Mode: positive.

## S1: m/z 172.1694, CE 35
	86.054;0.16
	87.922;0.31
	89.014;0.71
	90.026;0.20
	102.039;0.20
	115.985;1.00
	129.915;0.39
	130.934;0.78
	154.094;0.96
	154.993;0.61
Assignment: Tentative composition C10H22NO+. Some main peaks are unassigned, so the spectrum may be mixed. The spectrum may be mixed. RT 4856 s.

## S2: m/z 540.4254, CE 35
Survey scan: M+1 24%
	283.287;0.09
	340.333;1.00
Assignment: Candidate ion formulas, none certain: C31H58NO6+, score 0.62. RT 4886 s.

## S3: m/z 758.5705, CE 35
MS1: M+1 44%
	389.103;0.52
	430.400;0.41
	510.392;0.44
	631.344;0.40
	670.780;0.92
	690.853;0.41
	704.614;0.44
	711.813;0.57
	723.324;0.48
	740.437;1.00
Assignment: Tentative composition C42H81NO8P+. This scan alone may not settle the call. Some main peaks are unassigned, so the spectrum may be mixed. RT 4896 s.

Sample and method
Mass spectrometer: LTQ-FT (Thermo Fisher Scientific)
This injection: a blank or control run
Study: LC-MS analysis of parsley
